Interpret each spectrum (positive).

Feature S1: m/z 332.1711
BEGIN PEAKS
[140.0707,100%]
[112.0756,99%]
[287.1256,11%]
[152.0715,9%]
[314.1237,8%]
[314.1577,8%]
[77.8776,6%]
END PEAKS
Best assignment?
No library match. No formula scored well. By mass alone: 140.0707 C7H10NO2+, 112.0756 C6H10NO+. RT = 0.5 min

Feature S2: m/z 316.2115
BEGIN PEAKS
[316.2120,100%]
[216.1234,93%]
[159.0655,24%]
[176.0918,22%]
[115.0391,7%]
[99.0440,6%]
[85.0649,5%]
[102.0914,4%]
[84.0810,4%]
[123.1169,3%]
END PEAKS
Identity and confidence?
Fragments: 216.1234 C10H18NO4+, 176.0918 C7H14NO4+, 159.0655 C7H11O4+, 115.0391 C5H7O3+. Tentatively COC(=O)CCC(=O)OCCN1C(C)(C)CC(O)CC1(C)C (C16H29NO5, [M+H]+). RT = 1.5 min.
Structure candidates for C16H29NO5 [M+H]+, most likely first: 66% COC(=O)CCC(=O)OCCN1C(C)(C)CC(O)CC1(C)C; 6% C=C(CC(=O)OC)OOCCN1C(C)(C)CC(O)CC1(C)C; 3% COC(=O)CCC(=O)OCCN1C(C)(C)CCC(O)C1(C)C; 25% not listed

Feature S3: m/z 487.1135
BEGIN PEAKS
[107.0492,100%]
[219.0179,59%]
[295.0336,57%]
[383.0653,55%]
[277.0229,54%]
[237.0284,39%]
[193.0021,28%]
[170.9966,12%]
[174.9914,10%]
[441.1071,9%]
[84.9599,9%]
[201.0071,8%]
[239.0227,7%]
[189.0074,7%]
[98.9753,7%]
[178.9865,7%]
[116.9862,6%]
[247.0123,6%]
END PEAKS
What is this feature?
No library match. Tentative formulas, best first: C17H29O12P2+ (97% of fragment height). By mass alone: 107.0492 C7H7O+. RT = 1.5 min

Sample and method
Organism: Cucumis melo
MS platform: Q Exactive
Treatment: Pseudomonas 1606 and 3610 together
Material: root
Data set: bacterized plants
Tags: Bacterized plants
